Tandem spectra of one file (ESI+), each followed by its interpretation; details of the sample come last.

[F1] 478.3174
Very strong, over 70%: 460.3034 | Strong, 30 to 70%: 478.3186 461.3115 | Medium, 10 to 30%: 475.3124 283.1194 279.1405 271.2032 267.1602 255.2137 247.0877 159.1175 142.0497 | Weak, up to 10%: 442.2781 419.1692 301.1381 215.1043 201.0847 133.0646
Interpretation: Ion formula probably C27H44NO6+. RT 2.8 min.

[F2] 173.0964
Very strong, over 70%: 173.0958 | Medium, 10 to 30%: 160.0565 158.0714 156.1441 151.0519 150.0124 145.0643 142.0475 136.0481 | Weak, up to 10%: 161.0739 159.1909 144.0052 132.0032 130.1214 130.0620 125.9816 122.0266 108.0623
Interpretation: Ion formula probably C12H13O+. May be an in-source fragment. RT 1.8 min.

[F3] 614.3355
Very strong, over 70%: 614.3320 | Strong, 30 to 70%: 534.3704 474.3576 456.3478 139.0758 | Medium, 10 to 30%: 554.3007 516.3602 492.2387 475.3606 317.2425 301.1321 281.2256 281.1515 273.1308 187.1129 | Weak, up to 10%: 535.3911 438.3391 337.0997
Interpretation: Mass differences fit HPO3 to 534.3704. Small ions: 139.0758 C8H11O2+. Formula: undetermined. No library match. RT 3.6 min.

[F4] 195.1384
Very strong, over 70%: 135.1166 [C10H15+] | Strong, 30 to 70%: 195.1376 [C12H19O2+ (precursor)] | Medium, 10 to 30%: 177.1273 [C12H17O+] 79.0565 | Weak, up to 10%: 159.1285 155.9772 153.1268 [C10H17O+] 149.1337 139.0770 133.1004 [C10H13+] 127.0744 111.0794 109.0278 [C6H5O2+] 107.0838 107.0465 95.0852 [C7H11+] 94.0745 93.0703 [C7H9+]
Interpretation: Composition C12H19O2+; not identified further. This scan alone may not settle the call. Estimated probability 0.98. RT 2.5 min.
Chance of each structure for C12H18O2 [M+H]+: C=C(C)C1CC=C(C)C(OC(C)=O)C1 (0.42) | (4-prop-1-en-2-ylcyclohexen-1-yl)methyl acetate, C=C(C)C1CC=C(COC(C)=O)CC1 (0.07) | Menthadienyl acetate, C=C(C)C1CCC(=C)C(OC(C)=O)C1 (0.03) | other (0.48)

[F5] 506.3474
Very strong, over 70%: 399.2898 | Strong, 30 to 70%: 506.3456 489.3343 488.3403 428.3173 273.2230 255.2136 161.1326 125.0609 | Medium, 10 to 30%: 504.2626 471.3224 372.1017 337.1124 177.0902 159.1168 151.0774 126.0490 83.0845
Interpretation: Small ions: 161.1326 C12H17+, 159.1168 C12H15+. Formula: undetermined. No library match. RT 3.7 min.

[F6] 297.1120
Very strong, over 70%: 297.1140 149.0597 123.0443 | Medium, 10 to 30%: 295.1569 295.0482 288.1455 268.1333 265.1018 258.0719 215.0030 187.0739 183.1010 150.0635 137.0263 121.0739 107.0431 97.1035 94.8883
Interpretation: Composition C18H17O4+; not identified further. This scan alone may not settle the call. RT 3.4 min.

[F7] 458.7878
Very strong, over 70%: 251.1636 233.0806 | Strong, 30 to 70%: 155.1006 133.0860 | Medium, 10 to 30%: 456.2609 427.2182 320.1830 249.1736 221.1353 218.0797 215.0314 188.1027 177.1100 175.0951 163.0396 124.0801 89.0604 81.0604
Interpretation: Small ions: 133.0860 C6H13O3+. Formula: undetermined. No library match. RT 3.2 min.

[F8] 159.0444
Very strong, over 70%: 159.0453 [C10H7O2+ (precursor)] 131.0502 [C9H7O+] | Strong, 30 to 70%: 103.0540 [C8H7+] | Weak, up to 10%: 152.9966 149.0196 148.1093 144.9767 143.0728 141.9617 140.1050 139.0508 131.9820 131.9677 131.0123 128.9447 114.0925 106.9888
Interpretation: Likely formula C10H6O2 ([M+H]+, ion C10H7O2+). Estimated probability 0.85. RT 2.1 min.
Chance of each structure for C10H6O2 [M+H]+: 1,2-Naphthoquinone, O=C1C=Cc2ccccc2C1=O (0.36) | 1,4-Naphthoquinone, O=C1C=CC(=O)c2ccccc21 (0.11) | azulene-1,6-dione, O=C1C=Cc2ccc(=O)ccc21 (0.06) | other (0.47)

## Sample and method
Organism or sample type: Homo sapiens
Instrument: maXis
Preparation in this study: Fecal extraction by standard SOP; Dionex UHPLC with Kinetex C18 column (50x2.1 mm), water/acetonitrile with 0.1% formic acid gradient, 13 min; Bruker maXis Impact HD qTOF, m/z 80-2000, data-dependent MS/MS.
Run details: material: feces
Title: Danone fermentation study
